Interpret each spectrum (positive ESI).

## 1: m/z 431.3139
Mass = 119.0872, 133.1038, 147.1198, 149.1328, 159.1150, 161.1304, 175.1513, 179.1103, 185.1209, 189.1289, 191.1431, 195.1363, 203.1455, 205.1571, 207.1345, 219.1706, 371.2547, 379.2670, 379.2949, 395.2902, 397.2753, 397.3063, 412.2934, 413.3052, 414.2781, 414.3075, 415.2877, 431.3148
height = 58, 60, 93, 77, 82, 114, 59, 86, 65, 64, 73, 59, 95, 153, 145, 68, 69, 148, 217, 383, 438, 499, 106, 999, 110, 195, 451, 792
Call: Ion formula probably C27H43O4+. This scan alone may not settle the call. Retention 5.1 min.
Assigned peaks: m/z 119.0872 C9H11+ | m/z 159.1150 C12H15+ | m/z 189.1289 C13H17O+ | m/z 191.1431 C13H19O+ | m/z 195.1363 C12H19O2+ | m/z 205.1571 C14H21O+ | m/z 371.2547 C24H35O3+ (loss of C3H8O) | m/z 395.2902 C27H39O2+ (loss of 2 H2O) | m/z 397.2753 C26H37O3+ (loss of CH6O) | m/z 413.3052 C27H41O3+ (loss of H2O) | m/z 415.2877 C26H39O4+ (loss of CH4) | m/z 431.3148 C27H43O4+ (precursor)

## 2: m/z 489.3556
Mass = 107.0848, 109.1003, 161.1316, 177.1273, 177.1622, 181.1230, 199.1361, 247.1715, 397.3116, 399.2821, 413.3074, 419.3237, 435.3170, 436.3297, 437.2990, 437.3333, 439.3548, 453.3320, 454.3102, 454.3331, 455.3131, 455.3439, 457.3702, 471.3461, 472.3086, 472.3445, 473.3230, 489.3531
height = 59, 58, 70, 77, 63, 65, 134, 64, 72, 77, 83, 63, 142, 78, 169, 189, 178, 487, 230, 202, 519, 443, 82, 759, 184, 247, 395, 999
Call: Ion formula probably C30H49O5+. This scan alone may not settle the call. Retention 5.1 min.
Assigned peaks: m/z 107.0848 C8H11+ | m/z 109.1003 C8H13+ | m/z 177.1273 C12H17O+ | m/z 181.1230 C11H17O2+ | m/z 247.1715 C16H23O2+ | m/z 397.3116 C27H41O2+ (loss of C3H8O3) | m/z 413.3074 C27H41O3+ (loss of C3H8O2) | m/z 437.2990 C29H41O3+ (loss of CH8O2) | m/z 453.3320 C30H45O3+ (loss of 2 H2O) | m/z 455.3131 C29H43O4+ (loss of CH6O) | m/z 471.3461 C30H47O4+ (loss of H2O) | m/z 473.3230 C29H45O5+ (loss of CH4) | m/z 489.3531 C30H49O5+ (precursor)

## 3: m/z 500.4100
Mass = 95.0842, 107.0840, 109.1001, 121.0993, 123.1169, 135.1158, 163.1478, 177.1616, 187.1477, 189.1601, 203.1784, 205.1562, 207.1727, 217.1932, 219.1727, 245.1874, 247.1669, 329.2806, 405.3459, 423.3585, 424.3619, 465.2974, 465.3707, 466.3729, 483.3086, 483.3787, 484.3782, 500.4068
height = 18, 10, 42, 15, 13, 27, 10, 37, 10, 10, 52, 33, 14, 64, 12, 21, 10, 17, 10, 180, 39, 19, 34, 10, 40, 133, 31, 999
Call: Likely formula C32H50O3 ([M+NH4]+, ion C32H54NO3+). Likely class: Prenol lipids. Retention 5.1 min.
Assigned peaks: m/z 95.0842 C7H11+ | m/z 107.0840 C8H11+ | m/z 109.1001 C8H13+ | m/z 123.1169 C9H15+ | m/z 135.1158 C10H15+ | m/z 163.1478 C12H19+ | m/z 187.1477 C14H19+ | m/z 205.1562 C14H21O+ | m/z 207.1727 C14H23O+ | m/z 219.1727 C15H23O+ | m/z 245.1874 C17H25O+ | m/z 247.1669 C16H23O2+ | m/z 329.2806 C23H37O+ | m/z 405.3459 C30H45+ (loss of C2H9NO3) | m/z 423.3585 C30H47O+ (loss of C2H7NO2) | m/z 465.3707 C32H49O2+ (loss of H2O + NH3) | m/z 483.3787 C32H51O3+ (loss of NH3) | m/z 484.3782 C31H50NO3+ (loss of CH4) | m/z 500.4068 C32H54NO3+ (precursor)

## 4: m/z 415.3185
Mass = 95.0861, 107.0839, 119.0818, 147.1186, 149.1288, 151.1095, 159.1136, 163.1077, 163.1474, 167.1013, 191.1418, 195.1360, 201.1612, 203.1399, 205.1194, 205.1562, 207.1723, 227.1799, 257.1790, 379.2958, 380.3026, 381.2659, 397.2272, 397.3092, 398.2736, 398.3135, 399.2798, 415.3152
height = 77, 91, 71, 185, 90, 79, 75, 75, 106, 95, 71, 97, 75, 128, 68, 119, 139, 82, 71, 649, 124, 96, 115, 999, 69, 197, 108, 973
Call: Ion formula probably C27H43O3+. Retention 5.1 min.
Chance of each structure: delta7-Dafachronic acid, CC(CCCC(C)C1CCC2C3=CCC4CC(=O)CCC4(C)C3CCC21C)C(=O)O as [M+H]+ (8%) | Calcitetrol, C=C1C(=CC=C2CCCC3(C)C2CCC3C(C)CCC(O)C(C)(C)O)CC(O)CC1O as [M+H-H2O]+ (3%) | not listed (89%)
Assigned peaks: m/z 95.0861 C7H11+ | m/z 107.0839 C8H11+ | m/z 151.1095 C10H15O+ | m/z 163.1474 C12H19+ | m/z 191.1418 C13H19O+ | m/z 195.1360 C12H19O2+ | m/z 201.1612 C15H21+ | m/z 205.1562 C14H21O+ | m/z 207.1723 C14H23O+ | m/z 227.1799 C17H23+ | m/z 379.2958 C27H39O+ (loss of 2 H2O) | m/z 397.3092 C27H41O2+ (loss of H2O) | m/z 415.3152 C27H43O3+ (precursor)

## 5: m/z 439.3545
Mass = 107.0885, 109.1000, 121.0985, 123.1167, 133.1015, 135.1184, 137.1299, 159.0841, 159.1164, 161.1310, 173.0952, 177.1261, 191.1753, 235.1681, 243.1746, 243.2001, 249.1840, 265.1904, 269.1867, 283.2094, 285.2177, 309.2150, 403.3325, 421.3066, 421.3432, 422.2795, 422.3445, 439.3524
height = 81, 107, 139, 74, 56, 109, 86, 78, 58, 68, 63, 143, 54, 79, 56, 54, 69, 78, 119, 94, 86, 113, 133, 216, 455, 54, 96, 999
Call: Ion formula probably C30H47O2+. Retention 5.0 min.
Assigned peaks: m/z 109.1000 C8H13+ | m/z 123.1167 C9H15+ | m/z 135.1184 C10H15+ | m/z 159.1164 C12H15+ | m/z 173.0952 C12H13O+ | m/z 177.1261 C12H17O+ | m/z 235.1681 C15H23O2+ | m/z 243.1746 C17H23O+ | m/z 249.1840 C16H25O2+ | m/z 269.1867 C19H25O+ | m/z 285.2177 C20H29O+ | m/z 403.3325 C30H43+ (loss of 2 H2O) | m/z 421.3432 C30H45O+ (loss of H2O) | m/z 439.3524 C30H47O2+ (precursor)

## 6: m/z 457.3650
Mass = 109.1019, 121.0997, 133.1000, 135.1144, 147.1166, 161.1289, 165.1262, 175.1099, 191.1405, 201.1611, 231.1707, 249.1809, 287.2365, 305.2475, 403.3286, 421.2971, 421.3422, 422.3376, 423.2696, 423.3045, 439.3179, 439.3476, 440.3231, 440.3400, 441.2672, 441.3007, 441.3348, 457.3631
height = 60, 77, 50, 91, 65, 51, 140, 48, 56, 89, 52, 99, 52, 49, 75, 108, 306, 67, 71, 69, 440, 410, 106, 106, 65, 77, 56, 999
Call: Composition C30H49O3+; not identified further. This scan alone may not settle the call. Retention 5.0 min.

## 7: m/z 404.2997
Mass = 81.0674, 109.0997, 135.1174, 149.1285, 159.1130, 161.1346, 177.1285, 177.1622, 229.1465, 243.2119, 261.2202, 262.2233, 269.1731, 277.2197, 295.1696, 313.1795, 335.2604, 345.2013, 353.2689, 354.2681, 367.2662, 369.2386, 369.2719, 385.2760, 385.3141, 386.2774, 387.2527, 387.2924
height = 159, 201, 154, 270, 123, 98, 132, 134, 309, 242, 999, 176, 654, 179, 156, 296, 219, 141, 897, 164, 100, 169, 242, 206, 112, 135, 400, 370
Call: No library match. No confident formula. Fragments with one fitting formula: 135.1174 C10H15+. Retention 4.9 min.

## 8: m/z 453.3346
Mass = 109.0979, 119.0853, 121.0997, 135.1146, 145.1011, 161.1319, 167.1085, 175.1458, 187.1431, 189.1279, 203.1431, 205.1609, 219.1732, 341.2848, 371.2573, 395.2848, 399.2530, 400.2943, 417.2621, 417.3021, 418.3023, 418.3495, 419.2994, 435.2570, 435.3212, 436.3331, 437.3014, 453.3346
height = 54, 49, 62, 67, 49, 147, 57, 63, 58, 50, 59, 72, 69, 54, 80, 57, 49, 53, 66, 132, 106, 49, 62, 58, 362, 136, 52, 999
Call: Ion formula probably C30H45O3+. Retention 5.0 min.
Assigned peaks: m/z 119.0853 C9H11+ | m/z 135.1146 C10H15+ | m/z 145.1011 C11H13+ | m/z 175.1458 C13H19+ | m/z 189.1279 C13H17O+ | m/z 203.1431 C14H19O+ | m/z 219.1732 C15H23O+ | m/z 341.2848 C24H37O+ | m/z 371.2573 C24H35O3+ (loss of C6H10) | m/z 435.3212 C30H43O2+ (loss of H2O) | m/z 437.3014 C29H41O3+ (loss of CH4) | m/z 453.3346 C30H45O3+ (precursor)

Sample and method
Organism or sample type: Euphorbia platyclada
MS platform: Maxis II q-TOF
Preparation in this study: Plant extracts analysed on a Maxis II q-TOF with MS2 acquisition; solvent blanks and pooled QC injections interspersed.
Dataset: Various plant parts
